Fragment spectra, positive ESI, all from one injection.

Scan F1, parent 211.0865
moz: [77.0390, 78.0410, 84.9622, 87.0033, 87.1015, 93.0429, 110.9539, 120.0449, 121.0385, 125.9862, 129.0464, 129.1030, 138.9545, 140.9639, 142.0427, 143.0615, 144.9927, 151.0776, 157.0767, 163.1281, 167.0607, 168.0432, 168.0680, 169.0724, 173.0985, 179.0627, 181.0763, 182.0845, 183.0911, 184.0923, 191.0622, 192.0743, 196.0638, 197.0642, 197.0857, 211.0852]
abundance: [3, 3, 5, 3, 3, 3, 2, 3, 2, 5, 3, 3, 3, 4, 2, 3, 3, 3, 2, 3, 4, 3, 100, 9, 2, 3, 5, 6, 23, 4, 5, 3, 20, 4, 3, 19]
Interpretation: Likely Pyocyanin, C[n+]1c2ccccc2nc2c([O-])cccc21 (C13H10N2O, [M+H]+). Retention time: 57 s.
Candidates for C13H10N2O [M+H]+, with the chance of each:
0.85 Pyocyanin, C[n+]1c2ccccc2nc2c([O-])cccc21
0.15 something else
Fragment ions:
211.0852: precursor
196.0638: C12H8N2O+•
183.0911: C12H11N2+
181.0763: C12H9N2+
168.0680: C11H8N2+•
167.0607: C11H7N2+

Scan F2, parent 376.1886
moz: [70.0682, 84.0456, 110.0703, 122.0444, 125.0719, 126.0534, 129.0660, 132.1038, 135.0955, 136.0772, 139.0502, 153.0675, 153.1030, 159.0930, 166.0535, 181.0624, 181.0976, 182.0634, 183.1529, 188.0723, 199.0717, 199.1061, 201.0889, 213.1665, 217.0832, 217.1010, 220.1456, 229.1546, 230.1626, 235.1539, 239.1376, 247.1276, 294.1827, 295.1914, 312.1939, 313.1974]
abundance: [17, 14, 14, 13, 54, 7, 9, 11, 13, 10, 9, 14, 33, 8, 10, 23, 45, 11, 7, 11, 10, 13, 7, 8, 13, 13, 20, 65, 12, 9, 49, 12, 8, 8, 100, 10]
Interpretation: Best ion formula, uncertain: C16H30N3O5S+. Retention time: 72 s.

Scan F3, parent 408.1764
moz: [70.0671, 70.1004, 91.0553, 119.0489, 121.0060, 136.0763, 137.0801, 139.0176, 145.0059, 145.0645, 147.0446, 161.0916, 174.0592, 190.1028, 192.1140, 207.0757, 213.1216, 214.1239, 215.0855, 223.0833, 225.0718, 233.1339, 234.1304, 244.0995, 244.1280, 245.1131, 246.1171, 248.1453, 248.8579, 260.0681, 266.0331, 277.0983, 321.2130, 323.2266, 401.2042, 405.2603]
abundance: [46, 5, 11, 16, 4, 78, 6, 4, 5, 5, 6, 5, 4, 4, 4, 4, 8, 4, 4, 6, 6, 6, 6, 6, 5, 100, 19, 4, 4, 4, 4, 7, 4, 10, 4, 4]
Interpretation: Tentatively Tyr-Pro-Glu, NC(Cc1ccc(O)cc1)C(=O)N1CCCC1C(=O)NC(CCC(=O)O)C(=O)O or a related isomer (C19H25N3O7, [M+H]+). Retention time: 75 s.
Candidates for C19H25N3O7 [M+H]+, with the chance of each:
0.60 Tyr-Pro-Glu, NC(Cc1ccc(O)cc1)C(=O)N1CCCC1C(=O)NC(CCC(=O)O)C(=O)O
0.40 something else
Fragment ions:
277.0983: C17H13N2O2+
245.1131: C10H17N2O5+
225.0718: C6H13N2O7+
215.0855: C17H11+
161.0916: C6H13N2O3+
147.0446: C9H7O2+
145.0645: C10H9O+
136.0763: C8H10NO+
119.0489: C8H7O+

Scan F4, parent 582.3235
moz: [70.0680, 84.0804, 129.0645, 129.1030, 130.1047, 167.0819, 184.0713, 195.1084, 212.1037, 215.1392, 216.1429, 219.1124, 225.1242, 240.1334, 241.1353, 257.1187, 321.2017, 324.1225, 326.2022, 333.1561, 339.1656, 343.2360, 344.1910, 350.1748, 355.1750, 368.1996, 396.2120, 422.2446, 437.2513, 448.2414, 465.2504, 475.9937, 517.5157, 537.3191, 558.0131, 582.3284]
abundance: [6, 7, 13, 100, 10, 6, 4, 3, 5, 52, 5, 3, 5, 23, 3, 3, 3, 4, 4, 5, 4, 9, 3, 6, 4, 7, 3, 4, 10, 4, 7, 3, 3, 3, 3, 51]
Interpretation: By mass alone: 167.0819 C8H11N2O2+, 84.0804 C5H10N+. Retention time: 78 s.

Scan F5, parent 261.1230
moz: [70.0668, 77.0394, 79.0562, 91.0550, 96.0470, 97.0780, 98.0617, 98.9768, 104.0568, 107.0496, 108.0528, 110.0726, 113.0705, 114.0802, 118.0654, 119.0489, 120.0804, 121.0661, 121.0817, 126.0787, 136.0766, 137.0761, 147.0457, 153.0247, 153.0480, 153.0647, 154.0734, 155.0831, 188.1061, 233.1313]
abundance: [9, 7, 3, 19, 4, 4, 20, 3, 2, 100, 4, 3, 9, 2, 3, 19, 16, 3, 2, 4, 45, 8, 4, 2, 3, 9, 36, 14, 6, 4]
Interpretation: Likely cyclo(tyrosyl-prolyl), O=C1NC(Cc2ccc(O)cc2)C(=O)N2CCCC12 or a close isomer (C14H16N2O3, [M+H]+). Retention time: 105 s.
Candidates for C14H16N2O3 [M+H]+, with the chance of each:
0.89 cyclo(tyrosyl-prolyl), O=C1NC(Cc2ccc(O)cc2)C(=O)N2CCCC12
0.11 something else
Fragment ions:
188.1061: C12H14NO+
154.0734: C7H10N2O2+•
136.0766: C8H10NO+
120.0804: C8H10N+
119.0489: C8H7O+
113.0705: C5H9N2O+
107.0496: C7H7O+
91.0550: C7H7+
77.0394: C6H5+

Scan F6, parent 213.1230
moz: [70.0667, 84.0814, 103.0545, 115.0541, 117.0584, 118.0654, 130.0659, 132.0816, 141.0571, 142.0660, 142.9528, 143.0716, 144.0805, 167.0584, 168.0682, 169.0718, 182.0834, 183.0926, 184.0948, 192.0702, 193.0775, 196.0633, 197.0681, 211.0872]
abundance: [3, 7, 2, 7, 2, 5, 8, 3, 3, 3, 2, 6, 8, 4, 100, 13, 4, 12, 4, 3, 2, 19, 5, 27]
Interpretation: Best ion formula, uncertain: C10H17N2O3+. Possibly formed in the source. Much of the strong signal is not assigned to this ion. Retention time: 108 s.

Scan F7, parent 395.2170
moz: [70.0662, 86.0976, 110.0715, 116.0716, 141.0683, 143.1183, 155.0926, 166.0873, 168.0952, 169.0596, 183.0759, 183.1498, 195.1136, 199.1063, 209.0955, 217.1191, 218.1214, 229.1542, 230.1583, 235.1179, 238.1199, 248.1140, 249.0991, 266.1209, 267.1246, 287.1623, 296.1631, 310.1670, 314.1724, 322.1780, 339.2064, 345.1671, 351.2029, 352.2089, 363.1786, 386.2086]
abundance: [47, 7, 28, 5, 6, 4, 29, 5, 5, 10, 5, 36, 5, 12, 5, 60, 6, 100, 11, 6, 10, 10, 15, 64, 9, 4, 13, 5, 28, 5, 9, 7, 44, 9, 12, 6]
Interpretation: By mass alone: 155.0926 C6H11N4O+, 110.0715 C5H8N3+. Commonly read as 110.0715 (histidine immonium), though other structures fit. Retention time: 135 s.

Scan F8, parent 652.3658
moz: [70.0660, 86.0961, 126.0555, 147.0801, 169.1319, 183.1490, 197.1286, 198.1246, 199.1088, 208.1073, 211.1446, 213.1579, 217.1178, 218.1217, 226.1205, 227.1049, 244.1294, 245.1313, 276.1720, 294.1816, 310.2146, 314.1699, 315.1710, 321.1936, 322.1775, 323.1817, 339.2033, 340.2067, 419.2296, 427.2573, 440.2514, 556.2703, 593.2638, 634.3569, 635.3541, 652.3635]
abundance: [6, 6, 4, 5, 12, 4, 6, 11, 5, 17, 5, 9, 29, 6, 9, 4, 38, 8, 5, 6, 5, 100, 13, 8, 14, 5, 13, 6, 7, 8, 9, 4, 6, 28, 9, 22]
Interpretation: Likely formula C30H49N7O9 ([M+H]+, ion C30H50N7O9+). A better scan would help confirm this. Retention time: 143 s.
Candidates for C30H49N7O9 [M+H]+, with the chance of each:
0.14 CC(C)CC(NC(=O)C1CCCN1C(=O)C(N)CCC(N)=O)C(=O)N1CCCC1C(=O)N1CCCC1C(=O)NC(C(=O)O)C(C)O (in silico)
0.86 something else
Fragment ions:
652.3635: precursor
634.3569: C30H48N7O8+
440.2514: C20H34N5O6+
419.2296: C21H31N4O5+
339.2033: C16H27N4O4+
314.1699: C12H22N6O4+•
294.1816: C15H24N3O3+
244.1294: C10H18N3O4+
227.1049: C11H11N6+
217.1178: C9H17N2O4+
211.1446: C11H19N2O2+
208.1073: C10H14N3O2+
198.1246: C9H16N3O2+
197.1286: C10H17N2O2+
183.1490: C10H19N2O+
147.0801: C10H11O+
126.0555: C6H8NO2+
86.0961: C5H12N+
70.0660: C4H8N+

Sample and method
Source: Pseudomonas aeruginosa
Mass spectrometer: maXis
Method: Bruker maXis LC-MS/MS
Strain: PA14
Data set: MIMB Feature Based Molecular Networking for Metabolite Annotation Sample Data
